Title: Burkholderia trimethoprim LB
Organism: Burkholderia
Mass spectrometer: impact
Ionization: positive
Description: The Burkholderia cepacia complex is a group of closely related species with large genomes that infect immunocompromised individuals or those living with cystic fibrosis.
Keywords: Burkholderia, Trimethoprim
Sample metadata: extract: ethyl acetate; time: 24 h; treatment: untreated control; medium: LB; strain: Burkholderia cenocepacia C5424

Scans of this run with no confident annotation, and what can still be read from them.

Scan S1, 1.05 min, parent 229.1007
[70.065, 0.061] = C4H8N+ loss of C6H9NO2S, [84.044, 0.038], [125.071, 0.318] = C6H9N2O+ loss of C4H8OS, [153.103, 0.064],
[181.097, 1.000] = C9H13N2O2+ loss of CH4S, [182.101, 0.118], [229.102, 0.086] = C10H17N2O2S+ precursor
Tentatively cyclo(methionylpropyl), CSCCC1NC(=O)C2CCCN2C1=O or a related isomer (C10H16N2O2S, [M+H]+). Estimated probability 0.60.
Candidates for C10H16N2O2S [M+H]+, with the chance of each: cyclo(methionylpropyl), CSCCC1NC(=O)C2CCCN2C1=O: 0.60; not listed: 0.40

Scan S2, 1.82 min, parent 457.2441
[70.065, 0.119] = C4H8N+, [107.049, 0.085] = C7H7O+, [136.076, 0.229] = C8H10NO+, [154.075, 0.024],
[155.082, 0.079] = C7H11N2O2+, [169.133, 0.030], [197.129, 0.408] = C10H17N2O2+, [198.132, 0.036],
[233.128, 0.031], [261.123, 1.000] = C14H17N2O3+ loss of C10H16N2O2, [262.127, 0.163]
Tentatively Mabetailiamide, CC(C)C1NC(=O)C2CCCN2C(=O)C(Cc2ccc(O)cc2)NC(=O)C2CCCN2C1=O or a related isomer (C24H32N4O5, [M+H]+). Likely class: Carboxylic acids and derivatives. Estimated probability 0.60.
Candidates for C24H32N4O5 [M+H]+, with the chance of each: Mabetailiamide, CC(C)C1NC(=O)C2CCCN2C(=O)C(Cc2ccc(O)cc2)NC(=O)C2CCCN2C1=O: 0.60; not listed: 0.40

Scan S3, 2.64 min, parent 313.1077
[84.960, 1.000], [102.091, 0.061], [160.035, 0.130], [162.030, 0.058],
[219.045, 0.261], [237.056, 0.332] = C15H9O3+ loss of C3H8O2, [249.091, 0.133] = C17H13O2+ loss of CH2O2 + H2O, [255.066, 0.228] = C15H11O4+ loss of C3H6O,
[267.047, 0.078], [267.103, 0.179] = C17H15O3+ loss of CH2O2, [273.076, 0.091] = C15H13O5+ loss of C3H4, [285.059, 0.075],
[285.114, 0.115] = C17H17O4+ loss of CO, [303.071, 0.054], [303.122, 0.078]
Ion formula probably C18H17O5+. Estimated probability 0.77.

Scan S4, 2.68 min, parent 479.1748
[84.960, 0.317], [223.077, 0.034], [249.092, 0.120], [251.082, 1.000],
[252.086, 0.106], [253.080, 0.036], [267.104, 0.142], [269.088, 0.029],
[285.113, 0.073] = C12H22NaO4S+ loss of C8H10N4S, [295.098, 0.130], [303.122, 0.049], [313.108, 0.115],
[331.120, 0.060]
Ion formula probably C20H32N4NaO4S2+. This scan alone may not settle the call. Estimated probability 0.77.

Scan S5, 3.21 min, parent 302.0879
[88.076, 0.213] = C4H10NO+, [90.977, 0.104], [111.027, 0.044] = C6H7S+ loss of C7H13NO3S, [123.044, 0.275] = C7H7O2+ loss of C6H13NOS2,
[124.050, 0.046], [139.022, 0.135] = C7H7OS+ loss of C6H13NO2S, [167.017, 0.317] = C8H7O2S+ loss of C5H13NOS, [168.023, 0.089],
[169.031, 0.053] = C8H9O2S+ loss of C5H11NOS, [170.040, 0.036], [171.047, 0.192] = C8H11O2S+ loss of C5H9NOS, [181.032, 0.135] = C9H9O2S+ loss of C4H11NOS,
[182.039, 0.041], [187.026, 0.066], [211.088, 0.034], [215.020, 1.000] = C9H11O2S2+ loss of C4H9NO,
[216.024, 0.106], [217.015, 0.056] = C12H9S2+ loss of CH11NO3, [283.107, 0.047], [300.071, 0.042],
[302.088, 0.633] = C13H20NO3S2+ precursor
Ion C13H20NO3S2+, likely [M+H]+ of C13H19NO3S2; structure open. Estimated probability 0.72.

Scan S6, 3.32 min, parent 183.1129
[84.081, 0.028], [86.097, 0.117] = C5H12N+ loss of C4H3NO2, [98.096, 0.067] = C6H12N+ loss of C3H3NO2, [99.055, 0.093] = C4H7N2O+ loss of C5H8O,
[100.113, 0.032], [112.063, 0.153], [115.054, 0.056], [127.123, 0.407] = C7H15N2+ loss of C2O2,
[128.126, 0.029], [155.118, 1.000] = C8H15N2O+ loss of CO, [156.122, 0.089], [183.113, 0.244] = C9H15N2O2+ precursor
Ion C9H15N2O2+, likely [M+H]+ of C9H14N2O2; structure open. Estimated probability 0.78.
Candidates for C9H14N2O2 [M+H]+, with the chance of each: Cyclo(dehydroala-Leu), C=C1NC(=O)C(CC(C)C)NC1=O: 0.25; Brevibactin B, CC=C1NC(=O)C(C(C)C)NC1=O: 0.04; not listed: 0.71

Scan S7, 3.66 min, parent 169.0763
[115.054, 0.135] = C9H7+ loss of C2H2N2, [116.058, 0.016], [142.065, 0.046] = C10H8N+ loss of HCN, [169.076, 1.000] = C11H9N2+ precursor
Tentatively Norharman, c1ccc2c(c1)[nH]c1cnccc12 (C11H8N2, [M+H]+). Likely class: Indoles and derivatives. Estimated probability 0.54.
Candidates for C11H8N2 [M+H]+, with the chance of each: Norharman, c1ccc2c(c1)[nH]c1cnccc12: 0.54; 5-Carboline, c1ccc2c(c1)[nH]c1ccncc12: 0.04; not listed: 0.42

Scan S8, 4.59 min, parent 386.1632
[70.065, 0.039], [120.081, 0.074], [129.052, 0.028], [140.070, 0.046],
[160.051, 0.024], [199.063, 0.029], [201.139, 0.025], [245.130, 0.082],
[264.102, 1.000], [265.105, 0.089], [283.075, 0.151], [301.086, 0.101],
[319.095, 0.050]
Candidate ion formulas, none certain: C21H25ClN3O2+ (score 0.64, explains 82%). The first would be C21H24ClN3O2 as [M+H]+. Under C21H25ClN3O2+: assigned ions: 264.102 C17H14NO2+, 140.070 C7H10NO2+, 120.081 C8H10N+.

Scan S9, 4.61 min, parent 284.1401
[130.065, 1.000] = C9H8N+ loss of C7H10N2O2, [131.069, 0.121], [132.081, 0.056] = C9H10N+ loss of C7H8N2O2, [170.059, 0.043],
[284.140, 0.210] = C16H18N3O2+ precursor
[M+H]+ of C16H17N3O2; probably cyclo(L-Trp-L-Pro), O=C1NC(Cc2c[nH]c3ccccc23)C(=O)N2CCCC12 or a near isomer. Estimated probability 0.79.
Candidates for C16H17N3O2 [M+H]+, with the chance of each: cyclo(L-Trp-L-Pro), O=C1NC(Cc2c[nH]c3ccccc23)C(=O)N2CCCC12: 0.79; not listed: 0.21

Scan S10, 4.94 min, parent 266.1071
[109.050, 0.023], [130.066, 0.022], [134.046, 0.325] = C5H4N5+ loss of C6H12OS, [152.058, 0.025],
[165.022, 0.105] = C6H5N4S+ from *c1nc(SC)nc2nc[nH]c12, [167.026, 0.034], [182.050, 1.000] = C6H8N5S+ from *Nc1nc(SC)nc2nc[nH]c12, [183.051, 0.098],
[184.046, 0.033], [194.049, 0.025], [205.054, 0.025], [231.071, 0.023],
[248.096, 0.081] = C11H14N5S+ loss of H2O, [266.107, 0.637] = C11H16N5OS+ precursor
[M+H]+ of C11H15N5OS, probably CSc1nc(NCC=C(C)CO)c2[nH]cnc2n1. Likely class: Imidazopyrimidines. Estimated probability 0.73.
Candidates for C11H15N5OS [M+H]+, with the chance of each: CSc1nc(NCC=C(C)CO)c2[nH]cnc2n1: 0.73; not listed: 0.27

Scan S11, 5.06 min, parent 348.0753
[88.076, 0.039], [123.027, 0.055] = C7H7S+, [124.034, 0.024], [138.050, 0.035],
[171.030, 0.071] = C8H11S2+ loss of C6H11NO3S, [184.002, 0.045], [198.989, 0.024], [199.025, 0.585] = C9H11OS2+ loss of C5H11NO2S,
[200.028, 0.065], [201.022, 0.037], [211.996, 0.362] = C9H8O2S2+•, [213.002, 0.132],
[214.011, 0.078], [217.990, 0.027], [227.020, 0.330] = C10H11O2S2+ loss of C4H11NOS, [228.023, 0.042],
[230.960, 0.040] = C8H7O2S3+ loss of C6H15NO, [233.012, 0.024], [245.984, 0.245] = C9H10O2S3+•, [246.986, 0.030],
[247.981, 0.023], [261.007, 1.000] = C10H13O2S3+ loss of C4H9NO, [262.010, 0.134], [263.004, 0.087],
[348.076, 0.158] = C14H22NO3S3+ precursor
Ion formula probably C14H22NO3S3+. Estimated probability 0.87.

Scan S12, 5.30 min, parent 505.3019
[70.065, 0.212] = C4H8N+, [86.096, 0.053] = C5H12N+, [136.076, 0.195] = C8H10NO+, [229.155, 1.000] = C11H21N2O3+,
[230.157, 0.092]
Tentatively CCC(C)C(NC(=O)C1CCCN1C(=O)C(NC(=O)C(N)Cc1ccc(O)cc1)C(C)CC)C(=O)O or a related isomer (C26H40N4O6, [M+H]+). Estimated probability 0.53.

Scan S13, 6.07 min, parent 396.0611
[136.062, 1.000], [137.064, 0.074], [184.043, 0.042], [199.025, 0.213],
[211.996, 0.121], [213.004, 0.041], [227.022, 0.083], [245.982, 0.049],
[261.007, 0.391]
No annotation.

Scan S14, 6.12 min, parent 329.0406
[249.065, 0.024], [281.038, 1.000] = C15H9N2O2S+ loss of CH4S, [282.041, 0.155], [283.035, 0.047] = C15H11N2S2+ loss of CH2O2,
[296.061, 0.153] = C16H12N2O2S+•, [297.063, 0.029], [298.994, 0.046], [314.018, 0.203] = C15H10N2O2S2+•,
[315.021, 0.034], [329.041, 0.935] = C16H13N2O2S2+ precursor
Ion formula probably C16H13N2O2S2+. Estimated probability 0.53.

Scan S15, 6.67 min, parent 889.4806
[70.065, 0.092] = C4H8N+, [136.075, 0.058] = C8H10NO+, [155.082, 0.153] = C7H11N2O2+, [217.134, 0.197] = C13H17N2O+,
[218.137, 0.050], [229.155, 0.728] = C11H21N2O3+, [230.159, 0.108], [235.144, 0.098] = C13H19N2O2+,
[245.130, 0.215], [252.133, 0.054], [263.139, 0.202] = C14H19N2O3+, [286.176, 0.324],
[360.193, 0.071], [383.229, 0.922], [384.232, 0.176], [627.347, 0.073],
[889.479, 1.000] = C46H65N8O10+ precursor
Tentatively CCC(C)C(NC(=O)C1CCCN1C(=O)CNC(=O)C1CCCN1C(=O)C(Cc1ccccc1)NC(=O)C1CCCN1C(=O)C(Cc1ccc(O)cc1)NC(=O)C(N)C(C)C)C(=O)O or a related isomer (C46H64N8O10, [M+H]+). Likely class: Carboxylic acids and derivatives. Estimated probability 0.51.
Candidates for C46H64N8O10 [M+H]+, with the chance of each: CCC(C)C(NC(=O)C1CCCN1C(=O)CNC(=O)C1CCCN1C(=O)C(Cc1ccccc1)NC(=O)C1CCCN1C(=O)C(Cc1ccc(O)cc1)NC(=O)C(N)C(C)C)C(=O)O: 0.38; not listed: 0.62

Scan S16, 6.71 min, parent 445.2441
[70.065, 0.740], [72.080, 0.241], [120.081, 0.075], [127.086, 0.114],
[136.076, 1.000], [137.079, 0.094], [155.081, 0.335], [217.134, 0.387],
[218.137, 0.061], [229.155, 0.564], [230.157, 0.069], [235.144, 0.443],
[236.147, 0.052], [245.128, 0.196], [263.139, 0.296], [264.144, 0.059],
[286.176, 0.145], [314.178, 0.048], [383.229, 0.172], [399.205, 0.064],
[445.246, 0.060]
Fragments with one fitting formula: 120.081 C8H10N+, 72.080 C4H10N+, 70.065 C4H8N+. Often a marker: 70.065 (proline immonium); isomers are possible. Candidate ion formulas, none certain: C23H33N4O5+ (score 0.22, explains 97%).
